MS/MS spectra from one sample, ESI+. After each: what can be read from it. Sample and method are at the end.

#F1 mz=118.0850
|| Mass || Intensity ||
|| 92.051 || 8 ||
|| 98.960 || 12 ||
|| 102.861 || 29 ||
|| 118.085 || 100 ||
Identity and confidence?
Tentative composition C5H12NO2+. A better scan would help confirm this. It comes off at 79 s.

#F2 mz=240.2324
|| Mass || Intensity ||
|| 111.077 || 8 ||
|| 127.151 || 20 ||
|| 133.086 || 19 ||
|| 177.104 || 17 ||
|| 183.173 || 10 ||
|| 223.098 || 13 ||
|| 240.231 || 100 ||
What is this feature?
Tentative composition C15H30NO+. A better scan would help confirm this. It comes off at 151 s.

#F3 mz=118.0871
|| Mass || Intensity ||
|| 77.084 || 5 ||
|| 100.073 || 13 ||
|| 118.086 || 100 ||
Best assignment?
Tentative composition C5H12NO2+. A better scan would help confirm this. It comes off at 154 s.

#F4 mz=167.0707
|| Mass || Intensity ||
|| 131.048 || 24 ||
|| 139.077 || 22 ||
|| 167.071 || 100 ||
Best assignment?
Tentative composition C9H11O3+. May be an in-source fragment. It comes off at 180 s.

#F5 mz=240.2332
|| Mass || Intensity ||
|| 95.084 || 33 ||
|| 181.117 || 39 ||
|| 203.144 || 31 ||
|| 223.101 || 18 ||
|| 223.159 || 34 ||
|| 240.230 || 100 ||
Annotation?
Tentative composition C15H30NO+. A better scan would help confirm this. Much of the strong signal is not assigned to this ion. It comes off at 185 s.

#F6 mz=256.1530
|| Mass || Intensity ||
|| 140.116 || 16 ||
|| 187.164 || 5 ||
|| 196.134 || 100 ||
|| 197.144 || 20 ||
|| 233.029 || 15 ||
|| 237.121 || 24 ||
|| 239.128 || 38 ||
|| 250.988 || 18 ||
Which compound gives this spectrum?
Mass differences fit NH3 to 239.128. Tentative composition C13H22NO4+. It comes off at 188 s.

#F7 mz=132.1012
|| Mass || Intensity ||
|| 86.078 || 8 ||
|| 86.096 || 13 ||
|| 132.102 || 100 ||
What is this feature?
Mass differences fit CH2O2 to 86.096. Likely formula C6H13NO2 ([M+H]+, ion C6H14NO2+). Likely class: Carboxylic acids and derivatives. A better scan would help confirm this. It comes off at 188 s.
Possible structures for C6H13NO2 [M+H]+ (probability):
- Leucine, CC(C)CC(N)C(=O)O (41%)
- Isoleucine, CCC(C)C(N)C(=O)O (9%)
- other (50%)

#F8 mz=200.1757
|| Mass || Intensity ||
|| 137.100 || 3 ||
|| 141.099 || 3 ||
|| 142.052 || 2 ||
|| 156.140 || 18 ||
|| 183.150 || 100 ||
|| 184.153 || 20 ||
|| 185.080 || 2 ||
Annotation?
Mass differences fit NH3 to 183.150. Tentative composition C10H22N3O+. Another ion of the same compound would help confirm this. It comes off at 194 s.

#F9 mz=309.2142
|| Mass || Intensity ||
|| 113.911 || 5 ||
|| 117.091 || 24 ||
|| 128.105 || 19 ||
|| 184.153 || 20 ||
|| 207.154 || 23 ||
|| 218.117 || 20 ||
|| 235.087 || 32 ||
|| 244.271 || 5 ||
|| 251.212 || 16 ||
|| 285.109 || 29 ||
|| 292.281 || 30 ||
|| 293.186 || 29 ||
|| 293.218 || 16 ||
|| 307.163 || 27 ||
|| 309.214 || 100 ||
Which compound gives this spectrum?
Tentative composition C15H30N2NaO3+. A better scan would help confirm this. It comes off at 195 s.

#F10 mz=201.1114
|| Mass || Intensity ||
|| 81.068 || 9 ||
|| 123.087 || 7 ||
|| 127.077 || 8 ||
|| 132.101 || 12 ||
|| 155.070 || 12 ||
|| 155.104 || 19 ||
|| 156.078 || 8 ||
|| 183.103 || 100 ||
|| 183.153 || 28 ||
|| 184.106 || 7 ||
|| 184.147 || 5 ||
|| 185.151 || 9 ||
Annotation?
Mass differences fit C2H6O to 155.070. Composition C10H17O4+; not identified further. It comes off at 215 s.

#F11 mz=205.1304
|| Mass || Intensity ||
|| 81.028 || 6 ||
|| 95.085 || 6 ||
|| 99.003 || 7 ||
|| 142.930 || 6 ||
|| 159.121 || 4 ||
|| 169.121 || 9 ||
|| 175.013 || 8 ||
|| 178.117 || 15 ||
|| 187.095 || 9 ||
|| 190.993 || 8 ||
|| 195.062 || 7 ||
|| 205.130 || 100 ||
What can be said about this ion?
Composition C10H18N2NaO+; not identified further. Another ion of the same compound would help confirm this. It comes off at 227 s.

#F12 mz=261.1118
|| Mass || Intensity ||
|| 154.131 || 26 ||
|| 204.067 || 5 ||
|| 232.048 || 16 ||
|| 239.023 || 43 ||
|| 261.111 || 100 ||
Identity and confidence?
Tentative composition C15H17O4+. A better scan would help confirm this. It comes off at 243 s.

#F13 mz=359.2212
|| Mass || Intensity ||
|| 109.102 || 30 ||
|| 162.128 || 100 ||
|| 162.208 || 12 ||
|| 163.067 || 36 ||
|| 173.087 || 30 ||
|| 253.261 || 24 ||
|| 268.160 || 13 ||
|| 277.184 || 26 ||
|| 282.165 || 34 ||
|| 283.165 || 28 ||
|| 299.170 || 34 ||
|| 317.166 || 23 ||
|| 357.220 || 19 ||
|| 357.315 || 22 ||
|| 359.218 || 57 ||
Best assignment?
Mass differences fit C3H9NO2 to 268.160. Small ions: 162.128 C11H16N+, 109.102 C8H13+. It comes off at 274 s.

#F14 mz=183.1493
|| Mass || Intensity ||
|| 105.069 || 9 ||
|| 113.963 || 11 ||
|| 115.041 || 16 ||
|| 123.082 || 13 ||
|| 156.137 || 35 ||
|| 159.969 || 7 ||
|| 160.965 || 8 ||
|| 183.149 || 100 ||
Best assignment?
Tentative composition C10H19N2O+. A better scan would help confirm this. It comes off at 274 s.

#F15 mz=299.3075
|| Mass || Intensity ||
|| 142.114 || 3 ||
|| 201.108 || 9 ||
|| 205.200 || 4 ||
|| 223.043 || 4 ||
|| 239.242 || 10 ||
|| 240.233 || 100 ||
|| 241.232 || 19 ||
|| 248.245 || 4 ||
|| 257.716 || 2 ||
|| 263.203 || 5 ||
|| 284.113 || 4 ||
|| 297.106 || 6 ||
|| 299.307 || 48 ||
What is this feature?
Mass differences fit C3H9N to 240.233. Tentative composition C18H39N2O+. A better scan would help confirm this. It comes off at 292 s.
Possible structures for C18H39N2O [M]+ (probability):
- 3-(dodecanoylamino)propyl-trimethylazanium, CCCCCCCCCCCC(=O)NCCC[N+](C)(C)C (33%)
- other (67%)

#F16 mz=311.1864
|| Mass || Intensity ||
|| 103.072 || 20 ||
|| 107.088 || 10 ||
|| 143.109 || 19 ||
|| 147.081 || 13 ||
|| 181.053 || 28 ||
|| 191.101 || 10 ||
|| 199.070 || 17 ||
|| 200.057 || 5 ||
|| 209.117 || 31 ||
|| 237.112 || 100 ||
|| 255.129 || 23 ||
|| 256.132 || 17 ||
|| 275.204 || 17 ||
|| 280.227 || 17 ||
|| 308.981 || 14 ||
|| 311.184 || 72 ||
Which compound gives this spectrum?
Candidate ion formulas, none certain: C17H27O5+, score 0.11. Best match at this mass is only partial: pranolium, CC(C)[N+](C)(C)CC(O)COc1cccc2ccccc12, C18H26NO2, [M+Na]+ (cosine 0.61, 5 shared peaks). It comes off at 292 s.

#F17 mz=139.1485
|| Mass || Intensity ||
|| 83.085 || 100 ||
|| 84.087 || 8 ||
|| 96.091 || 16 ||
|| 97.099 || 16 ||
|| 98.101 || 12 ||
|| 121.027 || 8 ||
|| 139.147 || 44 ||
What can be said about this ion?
Tentative composition C10H19+. May be an in-source fragment. It comes off at 296 s.

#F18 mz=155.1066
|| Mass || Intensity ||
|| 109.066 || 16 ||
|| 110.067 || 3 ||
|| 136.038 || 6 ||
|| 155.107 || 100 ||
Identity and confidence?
Mass differences fit C2H6O to 109.066. Likely formula C9H14O2 ([M+H]+, ion C9H15O2+). It comes off at 300 s.

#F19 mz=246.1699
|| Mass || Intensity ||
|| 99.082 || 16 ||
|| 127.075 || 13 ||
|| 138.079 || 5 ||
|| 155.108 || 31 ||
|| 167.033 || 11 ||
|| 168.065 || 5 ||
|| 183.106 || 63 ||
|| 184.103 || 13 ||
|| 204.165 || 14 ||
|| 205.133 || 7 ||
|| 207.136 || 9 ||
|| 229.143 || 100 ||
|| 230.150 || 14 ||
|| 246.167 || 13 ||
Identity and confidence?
Mass differences fit NH3 to 229.143. Tentative composition C12H24NO4+. It comes off at 301 s.

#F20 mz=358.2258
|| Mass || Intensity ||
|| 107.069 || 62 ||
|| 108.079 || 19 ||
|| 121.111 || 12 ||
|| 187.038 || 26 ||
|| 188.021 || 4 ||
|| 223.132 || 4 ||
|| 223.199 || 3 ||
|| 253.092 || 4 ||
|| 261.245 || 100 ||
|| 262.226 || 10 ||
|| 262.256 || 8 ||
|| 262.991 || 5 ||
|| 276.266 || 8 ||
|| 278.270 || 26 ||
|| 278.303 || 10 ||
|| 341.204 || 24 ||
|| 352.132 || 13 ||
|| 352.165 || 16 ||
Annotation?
Mass differences fit SO3 to 278.270. Composition C15H36NO6S+; not identified further. A better scan would help confirm this. It comes off at 319 s.

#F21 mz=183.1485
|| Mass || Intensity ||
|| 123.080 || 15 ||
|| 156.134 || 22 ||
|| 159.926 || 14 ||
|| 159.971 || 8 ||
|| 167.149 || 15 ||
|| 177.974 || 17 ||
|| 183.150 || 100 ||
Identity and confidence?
Tentative composition C10H19N2O+. The call may need more than this one scan. It comes off at 330 s.

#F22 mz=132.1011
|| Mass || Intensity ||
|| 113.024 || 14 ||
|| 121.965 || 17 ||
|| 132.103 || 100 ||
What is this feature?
Composition C6H14NO2+; not identified further. A better scan would help confirm this. It comes off at 331 s.

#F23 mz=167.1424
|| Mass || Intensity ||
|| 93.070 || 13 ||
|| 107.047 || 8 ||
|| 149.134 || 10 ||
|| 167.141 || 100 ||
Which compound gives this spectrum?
Likely formula C11H18O ([M+H]+, ion C11H19O+). It comes off at 331 s.

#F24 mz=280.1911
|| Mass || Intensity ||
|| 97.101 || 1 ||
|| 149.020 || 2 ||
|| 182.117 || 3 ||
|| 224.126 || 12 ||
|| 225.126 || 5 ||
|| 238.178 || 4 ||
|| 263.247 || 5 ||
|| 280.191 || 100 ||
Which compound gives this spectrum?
Tentative composition C16H26NO3+. It comes off at 352 s.

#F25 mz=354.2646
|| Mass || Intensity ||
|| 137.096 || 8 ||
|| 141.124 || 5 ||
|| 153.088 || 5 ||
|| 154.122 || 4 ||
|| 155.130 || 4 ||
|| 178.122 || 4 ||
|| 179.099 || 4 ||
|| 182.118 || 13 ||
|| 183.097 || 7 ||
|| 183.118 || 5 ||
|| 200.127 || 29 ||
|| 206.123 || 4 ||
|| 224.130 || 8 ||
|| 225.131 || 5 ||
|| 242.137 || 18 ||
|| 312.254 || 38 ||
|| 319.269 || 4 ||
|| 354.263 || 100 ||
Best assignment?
Mass differences fit C2H2O to 312.254. Tentative composition C20H36NO4+. It comes off at 358 s.

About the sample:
Organism or sample type: Homo sapiens
Instrument: maXis
Preparation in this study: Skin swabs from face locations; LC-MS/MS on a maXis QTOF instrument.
This injection: run type: standard; material: Colgate facial cleanser product, diluted 1 to 10
Title: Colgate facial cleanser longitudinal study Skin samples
